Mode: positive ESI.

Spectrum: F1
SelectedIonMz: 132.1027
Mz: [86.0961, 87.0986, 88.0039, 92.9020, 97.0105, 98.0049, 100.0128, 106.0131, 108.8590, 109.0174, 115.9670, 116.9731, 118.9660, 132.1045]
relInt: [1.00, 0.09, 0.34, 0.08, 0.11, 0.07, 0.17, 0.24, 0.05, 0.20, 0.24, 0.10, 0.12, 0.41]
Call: Composition C6H14NO2+; not identified further. A better scan would help confirm this. It comes off at 7.6 min.

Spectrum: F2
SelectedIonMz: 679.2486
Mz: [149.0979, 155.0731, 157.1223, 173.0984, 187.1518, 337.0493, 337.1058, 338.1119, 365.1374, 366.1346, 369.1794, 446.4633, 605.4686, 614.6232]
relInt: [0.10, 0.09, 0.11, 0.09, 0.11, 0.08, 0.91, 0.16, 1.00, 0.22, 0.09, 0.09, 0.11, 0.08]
label: [null, null, "C9H17O2+", null, "C11H23S+", null, null, null, null, null, "C17H21N8O2+", null, null, null]
Call: C35H35N8O5S+; most likely C35H34N8O5S as [M+H]+. No structure assigned. It comes off at 7.7 min.
Ranked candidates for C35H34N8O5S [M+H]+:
  [C-]#[N+]C(=Cc1cc2c(s1)-c1ccc(N(C)CCOC(=O)NCc3ccc(COc4nc(N)nc5nc[nH]c45)cc3)cc1C2(C)C)C(=O)OC 0.31
  COC(=O)C(C#N)=Cc1cc2c(s1)-c1ccc(N(C)CCOC(=O)NCc3ccc(COc4nc(N)nc5nc[nH]c45)cc3)cc1C2(C)C 0.15
  other 0.54

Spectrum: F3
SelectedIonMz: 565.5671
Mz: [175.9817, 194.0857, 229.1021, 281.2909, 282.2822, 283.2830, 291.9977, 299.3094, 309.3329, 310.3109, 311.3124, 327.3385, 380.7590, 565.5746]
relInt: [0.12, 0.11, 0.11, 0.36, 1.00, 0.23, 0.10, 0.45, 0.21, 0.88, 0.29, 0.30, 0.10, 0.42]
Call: Ion formula probably C36H73N2O2+. A better scan would help confirm this. Much of the strong signal is not assigned to this ion. It comes off at 7.8 min.

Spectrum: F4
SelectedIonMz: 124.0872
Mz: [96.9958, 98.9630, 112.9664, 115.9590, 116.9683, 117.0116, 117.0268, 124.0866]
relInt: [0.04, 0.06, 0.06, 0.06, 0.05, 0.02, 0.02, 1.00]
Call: Ion formula probably C6H10N3+. A better scan would help confirm this. It comes off at 7.8 min.

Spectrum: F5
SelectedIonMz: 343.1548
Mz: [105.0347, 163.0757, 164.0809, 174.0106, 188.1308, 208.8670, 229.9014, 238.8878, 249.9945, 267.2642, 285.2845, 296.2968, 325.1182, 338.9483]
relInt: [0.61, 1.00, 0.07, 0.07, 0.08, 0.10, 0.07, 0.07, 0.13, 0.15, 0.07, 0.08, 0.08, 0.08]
label: ["C7H5O+", "C10H11O2+", null, null, null, null, null, null, null, null, null, null, null, null]
Call: [M+H]+ of C20H22O5; probably Di(propylene glycol) dibenzoate, CC(COCC(C)OC(=O)c1ccccc1)OC(=O)c1ccccc1 or a near isomer. It comes off at 7.8 min.
Ranked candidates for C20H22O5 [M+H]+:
  Di(propylene glycol) dibenzoate, CC(COCC(C)OC(=O)c1ccccc1)OC(=O)c1ccccc1 0.42
  2-(2-benzoyloxypropoxy)propyl benzoate, CC(COC(=O)c1ccccc1)OCC(C)OC(=O)c1ccccc1 0.23
  3-(3-benzoyloxypropoxy)propyl benzoate, O=C(OCCCOCCCOC(=O)c1ccccc1)c1ccccc1 0.11
  3-(2-benzoyloxypropoxy)propyl benzoate, CC(COCCCOC(=O)c1ccccc1)OC(=O)c1ccccc1 0.03
  other 0.21

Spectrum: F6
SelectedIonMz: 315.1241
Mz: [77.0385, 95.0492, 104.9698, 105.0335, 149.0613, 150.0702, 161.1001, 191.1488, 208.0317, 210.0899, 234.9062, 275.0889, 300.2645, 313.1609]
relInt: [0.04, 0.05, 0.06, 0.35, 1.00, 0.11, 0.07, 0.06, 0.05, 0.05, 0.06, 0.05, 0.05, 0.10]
label: ["C6H5+", "C6H7O+", null, "C7H5O+", "C9H9O2+", null, null, null, null, null, null, null, null, null]
Call: [M+H]+ of C18H18O5; best candidate, uncertain: Diethylene glycol dibenzoate, O=C(OCCOCCOC(=O)c1ccccc1)c1ccccc1. It comes off at 7.9 min.
Ranked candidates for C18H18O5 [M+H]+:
  Diethylene glycol dibenzoate, O=C(OCCOCCOC(=O)c1ccccc1)c1ccccc1 0.60
  other 0.40

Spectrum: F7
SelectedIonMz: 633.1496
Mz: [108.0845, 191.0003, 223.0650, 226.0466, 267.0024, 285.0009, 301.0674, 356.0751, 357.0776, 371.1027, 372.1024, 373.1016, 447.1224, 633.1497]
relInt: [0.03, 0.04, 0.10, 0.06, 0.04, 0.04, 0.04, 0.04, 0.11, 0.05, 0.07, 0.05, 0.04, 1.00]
label: [null, null, null, "C11H13ClNS+", null, null, null, null, null, null, null, null, null, "precursor"]
Call: Ion formula probably C33H31Cl2N4O3S+. A better scan would help confirm this. It comes off at 7.9 min.

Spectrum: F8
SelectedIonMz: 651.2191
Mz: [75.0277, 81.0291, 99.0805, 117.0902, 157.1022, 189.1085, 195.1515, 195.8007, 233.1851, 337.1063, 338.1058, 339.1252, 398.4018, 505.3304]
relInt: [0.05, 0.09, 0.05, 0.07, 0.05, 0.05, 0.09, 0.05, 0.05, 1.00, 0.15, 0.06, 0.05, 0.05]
label: [null, null, "C6H11O+", null, "C12H13+", null, null, null, null, "C18H18NaO5+", null, "C20H19O5+", null, null]
Call: Ion formula probably C36H36NaO10+. A better scan would help confirm this. It comes off at 7.9 min.

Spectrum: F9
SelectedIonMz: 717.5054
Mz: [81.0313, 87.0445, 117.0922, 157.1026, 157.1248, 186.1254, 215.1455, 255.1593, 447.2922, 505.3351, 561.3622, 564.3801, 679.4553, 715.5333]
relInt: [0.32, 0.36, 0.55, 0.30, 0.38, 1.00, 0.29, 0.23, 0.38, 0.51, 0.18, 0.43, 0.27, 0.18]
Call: Low-mass fragments fit 157.1026 C12H13+, 117.0922 C6H13O2+, 87.0445 C4H7O2+. No confident formula. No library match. It comes off at 8.0 min.

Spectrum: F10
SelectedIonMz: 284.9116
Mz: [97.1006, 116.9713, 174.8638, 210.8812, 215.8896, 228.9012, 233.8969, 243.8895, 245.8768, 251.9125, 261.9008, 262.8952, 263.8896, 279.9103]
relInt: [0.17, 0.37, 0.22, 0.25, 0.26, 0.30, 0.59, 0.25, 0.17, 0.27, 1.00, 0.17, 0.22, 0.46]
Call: Reads as inorganic or metal-containing ion. It comes off at 8.1 min.

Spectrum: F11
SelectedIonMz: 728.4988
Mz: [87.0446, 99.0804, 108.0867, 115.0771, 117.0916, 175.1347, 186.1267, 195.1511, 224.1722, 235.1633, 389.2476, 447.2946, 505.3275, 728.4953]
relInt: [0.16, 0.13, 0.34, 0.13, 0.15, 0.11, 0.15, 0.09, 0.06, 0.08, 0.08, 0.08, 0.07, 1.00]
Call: Low-mass fragments fit 87.0446 C4H7O2+. No confident formula. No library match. It comes off at 8.1 min.

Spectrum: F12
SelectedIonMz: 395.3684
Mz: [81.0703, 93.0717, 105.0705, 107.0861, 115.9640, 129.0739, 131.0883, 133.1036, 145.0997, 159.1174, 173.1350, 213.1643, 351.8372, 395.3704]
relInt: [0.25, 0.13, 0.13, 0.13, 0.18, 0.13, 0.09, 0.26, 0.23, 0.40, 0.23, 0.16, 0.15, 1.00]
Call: Composition C29H47+; not identified further. A better scan would help confirm this. It comes off at 8.1 min.

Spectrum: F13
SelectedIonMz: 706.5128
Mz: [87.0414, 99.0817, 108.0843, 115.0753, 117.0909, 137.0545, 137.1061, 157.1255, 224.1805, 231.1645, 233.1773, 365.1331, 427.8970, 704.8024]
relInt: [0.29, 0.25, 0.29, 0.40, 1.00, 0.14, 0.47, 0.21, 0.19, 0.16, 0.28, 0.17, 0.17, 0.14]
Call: Low-mass fragments fit 99.0817 C6H11O+. No confident formula. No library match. It comes off at 8.1 min.

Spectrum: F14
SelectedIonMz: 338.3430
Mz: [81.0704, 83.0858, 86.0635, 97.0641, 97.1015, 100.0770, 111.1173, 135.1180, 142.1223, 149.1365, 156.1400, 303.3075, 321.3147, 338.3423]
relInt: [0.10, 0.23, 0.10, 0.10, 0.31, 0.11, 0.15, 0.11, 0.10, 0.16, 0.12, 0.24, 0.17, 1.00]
label: ["C6H9+", "C6H11+", null, null, "C7H13+", "C5H10NO+", "C8H15+", "C10H15+", null, null, "C9H18NO+", "C22H39+ (H2O + NH3 lost)", null, "precursor"]
Call: C22H44NO+; most likely C22H43NO as [M+H]+. No structure assigned. It comes off at 8.1 min.

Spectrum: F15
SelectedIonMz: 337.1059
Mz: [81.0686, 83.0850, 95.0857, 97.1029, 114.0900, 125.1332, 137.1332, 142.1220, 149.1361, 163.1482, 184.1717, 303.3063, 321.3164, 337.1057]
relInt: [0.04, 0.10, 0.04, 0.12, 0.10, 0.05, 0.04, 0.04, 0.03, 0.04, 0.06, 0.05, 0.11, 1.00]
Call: Ion formula probably C18H18NaO5+. A better scan would help confirm this. It comes off at 8.1 min.

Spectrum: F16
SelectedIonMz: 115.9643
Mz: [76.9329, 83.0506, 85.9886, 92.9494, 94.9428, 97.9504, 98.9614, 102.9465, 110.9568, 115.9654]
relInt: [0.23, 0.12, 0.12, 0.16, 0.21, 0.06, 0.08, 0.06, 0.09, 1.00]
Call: Reads as inorganic or metal-containing ion. It comes off at 8.2 min.

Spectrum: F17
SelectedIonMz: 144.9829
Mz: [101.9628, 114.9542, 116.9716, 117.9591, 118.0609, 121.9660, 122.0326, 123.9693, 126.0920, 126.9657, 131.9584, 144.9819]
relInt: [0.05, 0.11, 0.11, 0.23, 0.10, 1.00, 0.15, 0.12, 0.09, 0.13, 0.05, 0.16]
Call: Reads as inorganic or metal-containing ion. It comes off at 8.2 min.

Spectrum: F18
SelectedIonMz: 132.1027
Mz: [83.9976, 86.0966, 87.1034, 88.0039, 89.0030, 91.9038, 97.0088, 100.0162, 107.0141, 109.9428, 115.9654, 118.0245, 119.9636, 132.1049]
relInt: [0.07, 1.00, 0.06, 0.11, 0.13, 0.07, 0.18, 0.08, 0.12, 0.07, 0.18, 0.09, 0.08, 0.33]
label: [null, "C5H12N+ (CH2O2 lost)", null, null, null, null, null, null, null, null, null, null, null, null]
Call: C6H14NO2+; most likely C6H13NO2 as [M+H]+. No structure assigned. A better scan would help confirm this. It comes off at 8.2 min.
Ranked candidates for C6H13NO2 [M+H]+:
  Leucine, CC(C)CC(N)C(=O)O 0.12
  Isoleucine, CCC(C)C(N)C(=O)O 0.06
  Norleucine, CCCCC(N)C(=O)O 0.04
  other 0.78

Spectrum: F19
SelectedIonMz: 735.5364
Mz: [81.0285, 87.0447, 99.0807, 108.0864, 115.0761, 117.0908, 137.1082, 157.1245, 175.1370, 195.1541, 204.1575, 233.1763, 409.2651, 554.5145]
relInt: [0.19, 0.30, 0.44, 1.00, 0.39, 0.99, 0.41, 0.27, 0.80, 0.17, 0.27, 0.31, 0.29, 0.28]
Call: Low-mass fragments fit 137.1082 C8H13N2+, 115.0761 C6H11O2+, 87.0447 C4H7O2+. No confident formula. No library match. It comes off at 8.2 min.

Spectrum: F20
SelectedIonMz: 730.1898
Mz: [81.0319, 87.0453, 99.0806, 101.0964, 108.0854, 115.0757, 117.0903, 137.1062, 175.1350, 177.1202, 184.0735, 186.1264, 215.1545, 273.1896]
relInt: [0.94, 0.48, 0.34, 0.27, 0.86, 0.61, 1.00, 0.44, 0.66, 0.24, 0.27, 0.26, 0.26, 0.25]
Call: Ion formula probably C30H36NO20+. A better scan would help confirm this. Much of the strong signal is not assigned to this ion. It comes off at 8.4 min.

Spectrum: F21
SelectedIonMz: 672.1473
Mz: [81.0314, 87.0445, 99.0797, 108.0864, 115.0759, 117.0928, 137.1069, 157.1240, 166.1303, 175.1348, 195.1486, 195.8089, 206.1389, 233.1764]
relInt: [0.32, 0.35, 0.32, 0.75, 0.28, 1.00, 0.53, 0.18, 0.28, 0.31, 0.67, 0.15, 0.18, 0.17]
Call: Low-mass fragments fit 87.0445 C4H7O2+. No confident formula. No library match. It comes off at 8.4 min.

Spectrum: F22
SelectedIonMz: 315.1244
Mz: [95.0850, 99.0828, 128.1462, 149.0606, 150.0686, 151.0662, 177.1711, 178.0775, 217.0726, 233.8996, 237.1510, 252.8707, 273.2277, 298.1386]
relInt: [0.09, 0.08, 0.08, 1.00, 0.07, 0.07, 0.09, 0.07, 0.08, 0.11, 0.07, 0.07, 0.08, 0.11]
label: [null, null, null, "C9H9O2+", null, null, null, null, null, null, null, null, null, null]
Call: Ion formula probably C18H19O5+. It comes off at 8.4 min.
Ranked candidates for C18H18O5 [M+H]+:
  Diethylene glycol dibenzoate, O=C(OCCOCCOC(=O)c1ccccc1)c1ccccc1 0.11
  other 0.89

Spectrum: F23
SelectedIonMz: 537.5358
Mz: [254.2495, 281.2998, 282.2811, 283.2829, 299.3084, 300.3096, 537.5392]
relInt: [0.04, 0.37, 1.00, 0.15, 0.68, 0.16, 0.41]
label: ["C16H32NO+", null, "C18H36NO+", null, "C18H39N2O+", null, "precursor"]
Call: C34H69N2O2+; most likely C34H68N2O2 as [M+H]+. No structure assigned. A better scan would help confirm this. It comes off at 8.4 min.
Ranked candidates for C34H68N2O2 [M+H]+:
  N-[2-(hexadecanoylamino)ethyl]hexadecanamide, CCCCCCCCCCCCCCCC(=O)NCCNC(=O)CCCCCCCCCCCCCCC 0.20
  2-hexyl-N-[2-(2-hexyldecanoylamino)ethyl]decanamide, CCCCCCCCC(CCCCCC)C(=O)NCCNC(=O)C(CCCCCC)CCCCCCCC 0.06
  other 0.74

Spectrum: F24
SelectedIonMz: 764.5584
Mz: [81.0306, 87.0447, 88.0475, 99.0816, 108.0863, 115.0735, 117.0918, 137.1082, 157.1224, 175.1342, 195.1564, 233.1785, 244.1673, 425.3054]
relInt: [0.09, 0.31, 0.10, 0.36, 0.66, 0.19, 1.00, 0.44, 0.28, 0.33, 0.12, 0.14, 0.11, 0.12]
label: [null, "C4H7O2+", null, "C6H11O+", null, null, "C6H13O2+", null, "C9H17O2+", "C9H19O3+", null, "C15H23NO+•", null, null]
Call: Ion formula probably C44H79NO7P+. A better scan would help confirm this. It comes off at 8.4 min.

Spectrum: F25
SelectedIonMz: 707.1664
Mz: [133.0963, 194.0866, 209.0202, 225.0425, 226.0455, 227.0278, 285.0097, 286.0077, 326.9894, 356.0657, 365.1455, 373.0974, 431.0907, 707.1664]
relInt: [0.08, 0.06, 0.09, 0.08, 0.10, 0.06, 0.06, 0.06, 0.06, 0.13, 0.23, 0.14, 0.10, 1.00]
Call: No confident formula. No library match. It comes off at 8.4 min.

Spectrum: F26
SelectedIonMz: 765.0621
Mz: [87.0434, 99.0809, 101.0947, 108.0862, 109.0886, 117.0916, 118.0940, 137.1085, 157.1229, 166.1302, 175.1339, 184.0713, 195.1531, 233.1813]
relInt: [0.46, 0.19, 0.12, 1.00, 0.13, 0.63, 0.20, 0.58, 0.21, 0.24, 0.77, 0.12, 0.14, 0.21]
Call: Low-mass fragments fit 137.1085 C8H13N2+, 117.0916 C6H13O2+. No confident formula. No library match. It comes off at 8.5 min.

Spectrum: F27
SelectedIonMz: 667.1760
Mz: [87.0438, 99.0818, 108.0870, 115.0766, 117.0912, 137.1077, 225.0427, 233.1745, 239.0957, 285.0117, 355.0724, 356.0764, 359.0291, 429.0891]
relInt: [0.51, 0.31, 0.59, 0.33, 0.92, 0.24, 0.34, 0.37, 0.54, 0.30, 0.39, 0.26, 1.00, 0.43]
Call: Reads as siloxane background ion. A better scan would help confirm this. It comes off at 8.5 min.

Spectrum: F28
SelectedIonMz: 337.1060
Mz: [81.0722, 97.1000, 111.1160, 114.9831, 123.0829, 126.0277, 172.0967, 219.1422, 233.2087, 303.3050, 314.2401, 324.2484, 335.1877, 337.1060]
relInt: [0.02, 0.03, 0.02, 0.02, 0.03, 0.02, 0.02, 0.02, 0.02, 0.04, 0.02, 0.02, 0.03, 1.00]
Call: Ion formula probably C18H18NaO5+. It comes off at 8.5 min.

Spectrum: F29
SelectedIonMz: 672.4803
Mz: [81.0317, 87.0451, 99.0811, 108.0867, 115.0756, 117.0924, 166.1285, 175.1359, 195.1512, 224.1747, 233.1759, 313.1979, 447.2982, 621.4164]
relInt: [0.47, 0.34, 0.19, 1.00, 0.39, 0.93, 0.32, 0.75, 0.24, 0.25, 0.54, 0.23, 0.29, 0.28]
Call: Low-mass fragments fit 117.0924 C6H13O2+, 99.0811 C6H11O+, 87.0451 C4H7O2+. No confident formula. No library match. It comes off at 8.5 min.

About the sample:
Organism: Homo sapiens
Instrument: maXis
Study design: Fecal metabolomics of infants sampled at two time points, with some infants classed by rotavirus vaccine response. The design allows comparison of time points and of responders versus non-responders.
Extract: ethanol extraction
Recent antibiotic use: <1 month
Material: stool
Dataset: CMI - UVA Fecal Metabolomics 10.11.2018
